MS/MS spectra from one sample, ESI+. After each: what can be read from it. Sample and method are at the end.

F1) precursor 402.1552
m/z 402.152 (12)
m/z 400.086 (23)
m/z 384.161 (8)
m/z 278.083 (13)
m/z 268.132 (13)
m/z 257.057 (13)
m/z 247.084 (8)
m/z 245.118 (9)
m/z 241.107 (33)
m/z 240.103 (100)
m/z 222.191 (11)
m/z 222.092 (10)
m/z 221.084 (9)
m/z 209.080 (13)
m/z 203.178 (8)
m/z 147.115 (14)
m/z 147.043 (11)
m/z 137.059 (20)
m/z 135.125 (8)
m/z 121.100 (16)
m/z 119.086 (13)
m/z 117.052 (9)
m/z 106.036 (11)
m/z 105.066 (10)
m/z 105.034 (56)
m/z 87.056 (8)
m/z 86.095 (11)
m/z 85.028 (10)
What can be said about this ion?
Best ion formula, uncertain: C21H24NO7+. Eluted at 137 s.

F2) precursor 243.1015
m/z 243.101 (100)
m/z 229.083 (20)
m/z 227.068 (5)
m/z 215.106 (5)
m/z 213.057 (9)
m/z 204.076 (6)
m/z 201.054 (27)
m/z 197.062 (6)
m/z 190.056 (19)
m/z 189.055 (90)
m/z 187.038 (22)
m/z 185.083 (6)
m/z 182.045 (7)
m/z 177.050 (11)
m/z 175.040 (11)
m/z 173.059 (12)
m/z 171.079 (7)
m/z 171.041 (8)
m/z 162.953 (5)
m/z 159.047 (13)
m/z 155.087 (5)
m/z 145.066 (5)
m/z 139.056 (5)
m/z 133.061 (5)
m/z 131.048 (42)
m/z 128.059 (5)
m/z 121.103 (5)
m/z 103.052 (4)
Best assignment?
The ion is C15H15O3+. This scan alone may not settle the call. Confidence 0.98. Eluted at 135 s.
Fragment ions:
  m/z 131.048 C9H7O+
  m/z 173.059 C11H9O2+ (loss of C4H6O)
  m/z 187.038 C11H7O3+ (loss of C4H8)
  m/z 189.055 C11H9O3+ (loss of C4H6)
  m/z 201.054 C12H9O3+ (loss of C3H6)
  m/z 215.106 C14H15O2+ (loss of CO)
  m/z 243.101 precursor
Possible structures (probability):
  Auraptenol, C=C(C)C(O)Cc1c(OC)ccc2ccc(=O)oc12 as [M+H-H2O]+, p=0.18
  Meranzin, COc1ccc2ccc(=O)oc2c1CC(O)C(C)(C)O as [M+H-2H2O]+, p=0.05
  something else, p=0.77

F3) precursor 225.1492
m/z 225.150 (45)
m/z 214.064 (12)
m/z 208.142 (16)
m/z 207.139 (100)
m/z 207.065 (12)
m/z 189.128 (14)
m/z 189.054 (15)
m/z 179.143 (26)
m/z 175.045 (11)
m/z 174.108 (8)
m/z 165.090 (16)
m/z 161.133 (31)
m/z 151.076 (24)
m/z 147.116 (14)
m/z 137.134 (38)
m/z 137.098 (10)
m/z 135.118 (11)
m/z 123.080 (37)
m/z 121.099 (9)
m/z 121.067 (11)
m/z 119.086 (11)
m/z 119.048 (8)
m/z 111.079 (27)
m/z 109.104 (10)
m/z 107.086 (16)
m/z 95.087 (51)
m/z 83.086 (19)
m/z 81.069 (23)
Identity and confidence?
The ion is C13H21O3+. This scan alone may not settle the call. Eluted at 132 s.

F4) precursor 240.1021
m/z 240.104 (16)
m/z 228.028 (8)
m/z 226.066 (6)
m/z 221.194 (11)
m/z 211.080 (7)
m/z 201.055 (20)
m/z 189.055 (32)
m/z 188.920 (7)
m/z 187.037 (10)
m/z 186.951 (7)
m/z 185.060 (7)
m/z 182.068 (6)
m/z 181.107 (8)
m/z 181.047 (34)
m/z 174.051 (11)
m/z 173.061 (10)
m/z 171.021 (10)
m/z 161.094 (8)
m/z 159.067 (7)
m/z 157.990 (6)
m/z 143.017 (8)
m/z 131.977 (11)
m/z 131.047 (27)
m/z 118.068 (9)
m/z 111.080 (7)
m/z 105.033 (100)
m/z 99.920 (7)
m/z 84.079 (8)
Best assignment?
Best ion formula, uncertain: C15H14NO2+. Much of the strong signal is not assigned to this ion. Eluted at 135 s.

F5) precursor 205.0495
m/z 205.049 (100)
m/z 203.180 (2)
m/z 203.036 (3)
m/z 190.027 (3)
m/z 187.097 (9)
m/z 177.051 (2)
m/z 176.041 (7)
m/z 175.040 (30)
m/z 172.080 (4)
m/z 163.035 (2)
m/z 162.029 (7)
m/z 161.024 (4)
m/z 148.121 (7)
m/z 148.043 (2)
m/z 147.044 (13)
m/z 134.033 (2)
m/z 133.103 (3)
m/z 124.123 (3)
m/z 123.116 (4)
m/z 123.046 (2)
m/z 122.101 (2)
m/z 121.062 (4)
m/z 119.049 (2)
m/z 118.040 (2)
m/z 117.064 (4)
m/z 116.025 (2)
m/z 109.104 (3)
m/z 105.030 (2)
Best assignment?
The ion is C11H9O4+. Eluted at 141 s.

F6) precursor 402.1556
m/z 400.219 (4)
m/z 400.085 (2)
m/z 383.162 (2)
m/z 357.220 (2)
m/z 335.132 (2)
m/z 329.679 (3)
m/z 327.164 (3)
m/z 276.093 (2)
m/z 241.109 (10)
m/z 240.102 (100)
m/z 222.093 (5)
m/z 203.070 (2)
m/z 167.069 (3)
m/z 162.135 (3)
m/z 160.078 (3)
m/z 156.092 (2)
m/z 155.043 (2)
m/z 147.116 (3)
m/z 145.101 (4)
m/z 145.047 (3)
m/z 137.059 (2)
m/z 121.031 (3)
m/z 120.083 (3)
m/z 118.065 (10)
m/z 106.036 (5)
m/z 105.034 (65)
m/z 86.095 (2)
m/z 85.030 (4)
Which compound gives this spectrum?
Precursor loses C6H10O5 to 240.102. Fragments with one fitting formula: 118.065 C8H8N+. Eluted at 134 s.

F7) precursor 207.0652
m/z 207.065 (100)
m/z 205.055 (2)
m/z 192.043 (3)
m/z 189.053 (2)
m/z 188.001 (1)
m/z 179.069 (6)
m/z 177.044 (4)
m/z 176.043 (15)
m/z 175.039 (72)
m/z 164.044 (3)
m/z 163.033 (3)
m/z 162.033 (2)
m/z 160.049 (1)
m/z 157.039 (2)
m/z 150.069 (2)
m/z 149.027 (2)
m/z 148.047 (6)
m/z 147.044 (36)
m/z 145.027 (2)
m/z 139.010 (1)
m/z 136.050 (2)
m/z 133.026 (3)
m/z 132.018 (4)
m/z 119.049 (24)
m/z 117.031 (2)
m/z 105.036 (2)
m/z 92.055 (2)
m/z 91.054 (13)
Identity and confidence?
The ion is C11H11O4+. This scan alone may not settle the call. Confidence 0.98. Eluted at 138 s.
Fragment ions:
  m/z 91.054 C7H7+
  m/z 119.049 C8H7O+ (loss of C3H4O3)
  m/z 147.044 C9H7O2+ (loss of C2H4O2)
  m/z 175.039 C10H7O3+ (loss of CH4O)
  m/z 207.065 precursor

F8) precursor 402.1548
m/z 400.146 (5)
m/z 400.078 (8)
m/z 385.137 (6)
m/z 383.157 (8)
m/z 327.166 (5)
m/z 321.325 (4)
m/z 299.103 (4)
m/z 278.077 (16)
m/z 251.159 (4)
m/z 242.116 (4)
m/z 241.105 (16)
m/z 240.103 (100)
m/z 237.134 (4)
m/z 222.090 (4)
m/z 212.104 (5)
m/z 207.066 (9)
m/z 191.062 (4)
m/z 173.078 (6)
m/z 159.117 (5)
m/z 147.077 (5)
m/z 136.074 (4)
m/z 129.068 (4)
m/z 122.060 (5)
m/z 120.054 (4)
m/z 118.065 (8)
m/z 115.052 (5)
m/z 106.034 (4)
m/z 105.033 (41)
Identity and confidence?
Best ion formula, uncertain: C21H24NO7+. Eluted at 136 s.

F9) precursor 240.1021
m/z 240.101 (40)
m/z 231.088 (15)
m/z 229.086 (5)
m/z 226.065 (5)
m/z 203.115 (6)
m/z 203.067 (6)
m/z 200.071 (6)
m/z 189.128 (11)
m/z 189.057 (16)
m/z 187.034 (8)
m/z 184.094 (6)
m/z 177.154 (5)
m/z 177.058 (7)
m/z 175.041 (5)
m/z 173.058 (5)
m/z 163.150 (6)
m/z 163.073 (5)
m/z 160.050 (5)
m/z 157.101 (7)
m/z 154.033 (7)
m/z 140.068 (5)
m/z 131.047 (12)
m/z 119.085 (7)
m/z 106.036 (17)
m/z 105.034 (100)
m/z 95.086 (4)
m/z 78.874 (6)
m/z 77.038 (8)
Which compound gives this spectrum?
Best ion formula, uncertain: C15H14NO2+. Confidence 0.60. Eluted at 133 s.
Fragment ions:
  m/z 77.038 C6H5+
  m/z 105.034 C7H5O+
  m/z 119.085 C9H11+
  m/z 157.101 C12H13+ (loss of C3HNO2)
  m/z 200.071 C12H10NO2+ (loss of C3H4)
  m/z 240.101 precursor

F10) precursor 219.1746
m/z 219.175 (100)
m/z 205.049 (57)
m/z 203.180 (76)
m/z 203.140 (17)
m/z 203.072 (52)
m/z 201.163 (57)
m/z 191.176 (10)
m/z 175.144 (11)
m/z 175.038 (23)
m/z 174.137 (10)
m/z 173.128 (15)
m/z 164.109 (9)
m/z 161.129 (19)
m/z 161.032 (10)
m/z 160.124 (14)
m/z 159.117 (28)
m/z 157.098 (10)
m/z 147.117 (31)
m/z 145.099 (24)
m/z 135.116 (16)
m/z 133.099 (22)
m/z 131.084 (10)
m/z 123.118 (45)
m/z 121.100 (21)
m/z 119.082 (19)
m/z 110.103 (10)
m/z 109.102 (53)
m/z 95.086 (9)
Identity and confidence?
Precursor loses H2O to 201.163. Fragments with one fitting formula: 159.117 C12H15+, 147.117 C11H15+, 135.116 C10H15+, 95.086 C7H11+. Eluted at 140 s.

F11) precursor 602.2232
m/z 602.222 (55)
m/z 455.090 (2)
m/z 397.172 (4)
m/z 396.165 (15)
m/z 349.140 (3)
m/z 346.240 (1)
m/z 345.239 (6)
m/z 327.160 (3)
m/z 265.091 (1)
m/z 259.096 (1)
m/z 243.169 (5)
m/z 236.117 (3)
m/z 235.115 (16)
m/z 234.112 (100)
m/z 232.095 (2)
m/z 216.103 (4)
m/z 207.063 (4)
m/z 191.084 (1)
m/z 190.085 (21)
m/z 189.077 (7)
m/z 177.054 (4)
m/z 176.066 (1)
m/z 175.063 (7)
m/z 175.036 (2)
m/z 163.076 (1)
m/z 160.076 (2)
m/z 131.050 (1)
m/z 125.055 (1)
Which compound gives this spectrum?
Best ion formula, uncertain: C30H36NO12+. Confidence 0.65. Eluted at 140 s.
Fragment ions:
  m/z 190.085 C11H12NO2+
  m/z 234.112 C13H16NO3+
  m/z 396.165 C19H26NO8+
  m/z 602.222 precursor

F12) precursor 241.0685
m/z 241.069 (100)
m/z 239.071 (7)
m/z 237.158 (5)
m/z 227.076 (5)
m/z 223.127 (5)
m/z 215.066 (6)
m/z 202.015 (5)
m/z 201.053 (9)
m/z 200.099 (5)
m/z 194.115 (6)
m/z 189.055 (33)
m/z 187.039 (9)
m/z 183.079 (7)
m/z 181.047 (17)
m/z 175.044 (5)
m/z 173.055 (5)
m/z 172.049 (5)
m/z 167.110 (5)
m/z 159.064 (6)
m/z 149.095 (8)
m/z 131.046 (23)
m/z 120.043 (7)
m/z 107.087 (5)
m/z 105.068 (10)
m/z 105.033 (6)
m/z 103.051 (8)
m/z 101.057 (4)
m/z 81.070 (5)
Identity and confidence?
Best ion formula, uncertain: C9H14NaO6+. Eluted at 142 s.

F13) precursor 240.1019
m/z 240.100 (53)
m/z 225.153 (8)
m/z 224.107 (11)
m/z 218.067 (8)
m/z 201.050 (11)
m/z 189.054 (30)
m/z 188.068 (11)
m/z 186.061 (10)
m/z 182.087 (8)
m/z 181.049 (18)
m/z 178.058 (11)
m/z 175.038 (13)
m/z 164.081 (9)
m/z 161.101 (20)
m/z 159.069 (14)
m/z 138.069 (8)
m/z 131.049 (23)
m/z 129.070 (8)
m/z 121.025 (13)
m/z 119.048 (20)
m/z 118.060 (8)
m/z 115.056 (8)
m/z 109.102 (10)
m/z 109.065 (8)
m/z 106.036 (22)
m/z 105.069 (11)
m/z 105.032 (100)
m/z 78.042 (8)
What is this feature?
Fragments with one fitting formula: 129.070 C10H9+, 105.069 C8H9+. Eluted at 134 s.

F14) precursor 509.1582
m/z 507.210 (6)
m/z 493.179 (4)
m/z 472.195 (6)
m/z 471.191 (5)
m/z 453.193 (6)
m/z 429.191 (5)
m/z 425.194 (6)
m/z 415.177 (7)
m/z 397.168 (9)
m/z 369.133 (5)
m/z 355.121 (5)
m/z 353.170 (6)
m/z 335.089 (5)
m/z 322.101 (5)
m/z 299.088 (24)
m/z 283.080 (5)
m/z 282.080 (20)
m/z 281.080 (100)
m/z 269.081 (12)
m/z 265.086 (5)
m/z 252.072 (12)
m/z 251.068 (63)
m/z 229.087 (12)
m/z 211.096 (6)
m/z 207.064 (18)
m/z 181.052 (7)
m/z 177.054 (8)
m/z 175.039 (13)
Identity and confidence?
Not annotated. Eluted at 133 s.

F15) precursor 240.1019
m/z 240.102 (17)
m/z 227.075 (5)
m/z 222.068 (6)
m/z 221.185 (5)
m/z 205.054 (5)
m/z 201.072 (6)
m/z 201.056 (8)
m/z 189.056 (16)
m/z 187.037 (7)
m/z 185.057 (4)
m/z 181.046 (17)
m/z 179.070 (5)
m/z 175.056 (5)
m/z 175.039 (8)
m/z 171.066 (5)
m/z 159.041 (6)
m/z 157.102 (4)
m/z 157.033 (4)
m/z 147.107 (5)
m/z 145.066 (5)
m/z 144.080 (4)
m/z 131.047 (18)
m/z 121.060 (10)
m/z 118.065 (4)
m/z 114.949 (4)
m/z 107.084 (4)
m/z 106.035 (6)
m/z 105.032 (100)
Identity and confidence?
Best ion formula, uncertain: C15H14NO2+. This scan alone may not settle the call. Eluted at 137 s.

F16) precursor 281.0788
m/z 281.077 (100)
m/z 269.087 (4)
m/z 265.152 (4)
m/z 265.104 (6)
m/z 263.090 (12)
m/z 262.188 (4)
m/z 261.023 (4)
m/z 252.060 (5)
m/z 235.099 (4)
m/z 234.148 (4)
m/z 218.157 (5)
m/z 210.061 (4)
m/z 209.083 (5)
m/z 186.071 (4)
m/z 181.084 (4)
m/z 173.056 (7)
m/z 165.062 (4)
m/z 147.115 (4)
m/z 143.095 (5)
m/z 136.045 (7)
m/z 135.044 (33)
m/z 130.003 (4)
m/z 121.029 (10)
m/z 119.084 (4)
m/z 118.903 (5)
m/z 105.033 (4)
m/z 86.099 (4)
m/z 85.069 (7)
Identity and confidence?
Best ion formula, uncertain: C15H14NaO4+. Eluted at 134 s.

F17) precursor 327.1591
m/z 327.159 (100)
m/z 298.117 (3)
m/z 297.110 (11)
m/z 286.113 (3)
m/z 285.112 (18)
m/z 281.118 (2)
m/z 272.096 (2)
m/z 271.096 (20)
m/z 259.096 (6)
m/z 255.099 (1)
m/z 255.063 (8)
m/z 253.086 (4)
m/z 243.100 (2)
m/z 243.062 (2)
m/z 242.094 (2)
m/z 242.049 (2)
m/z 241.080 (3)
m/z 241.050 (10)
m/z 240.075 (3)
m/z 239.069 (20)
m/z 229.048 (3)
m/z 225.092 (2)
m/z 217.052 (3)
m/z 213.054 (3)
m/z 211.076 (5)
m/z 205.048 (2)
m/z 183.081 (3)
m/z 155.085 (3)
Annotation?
The ion is C20H23O4+. This scan alone may not settle the call. Eluted at 128 s.

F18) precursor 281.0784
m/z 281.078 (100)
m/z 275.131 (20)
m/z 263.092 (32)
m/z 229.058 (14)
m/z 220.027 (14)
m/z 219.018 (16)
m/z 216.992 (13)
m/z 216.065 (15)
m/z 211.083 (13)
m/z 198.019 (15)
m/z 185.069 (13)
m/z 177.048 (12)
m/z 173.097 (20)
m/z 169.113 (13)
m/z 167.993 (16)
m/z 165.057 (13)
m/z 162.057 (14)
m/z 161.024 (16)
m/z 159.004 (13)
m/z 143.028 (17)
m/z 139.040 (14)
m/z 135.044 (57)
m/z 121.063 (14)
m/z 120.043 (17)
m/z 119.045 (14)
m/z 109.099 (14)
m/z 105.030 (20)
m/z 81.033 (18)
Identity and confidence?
Best ion formula, uncertain: C15H14NaO4+. This scan alone may not settle the call. Eluted at 134 s.

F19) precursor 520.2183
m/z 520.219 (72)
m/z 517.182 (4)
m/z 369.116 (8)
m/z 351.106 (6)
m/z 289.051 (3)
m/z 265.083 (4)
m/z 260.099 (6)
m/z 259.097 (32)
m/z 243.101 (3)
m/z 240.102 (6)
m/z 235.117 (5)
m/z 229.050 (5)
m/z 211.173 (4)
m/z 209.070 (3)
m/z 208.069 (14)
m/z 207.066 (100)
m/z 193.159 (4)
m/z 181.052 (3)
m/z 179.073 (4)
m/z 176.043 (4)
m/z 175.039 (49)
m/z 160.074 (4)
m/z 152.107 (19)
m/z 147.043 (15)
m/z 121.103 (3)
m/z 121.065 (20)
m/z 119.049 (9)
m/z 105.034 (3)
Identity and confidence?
C26H34NO10+; most likely C26H33NO10 as [M+H]+. No structure assigned. Likely class: Cinnamic acids and derivatives. Confidence 0.94. Eluted at 131 s.
Fragment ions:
  m/z 119.049 C8H7O+
  m/z 121.065 C8H9O+
  m/z 147.043 C9H7O2+
  m/z 152.107 C9H14NO+
  m/z 175.039 C10H7O3+
  m/z 229.050 C13H9O4+
  m/z 235.117 C10H19O6+
  m/z 240.102 C15H14NO2+
  m/z 259.097 C15H15O4+
  m/z 351.106 C17H19O8+
  m/z 369.116 C17H21O9+
  m/z 520.219 precursor
Possible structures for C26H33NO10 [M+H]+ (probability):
  CNCCc1ccc(OC2OC(COC(=O)C=Cc3cc(OC)c(O)c(OC)c3)C(O)C(O)C2O)cc1 (in silico), p=0.21
  something else, p=0.79

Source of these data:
Source: Citrus sinensis
Mass spectrometer: maXis 4G
Preparation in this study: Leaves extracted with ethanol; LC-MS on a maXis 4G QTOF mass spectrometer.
Extract: ethanol
Material: leaf
Method: maXis 4G LC-MS
Study: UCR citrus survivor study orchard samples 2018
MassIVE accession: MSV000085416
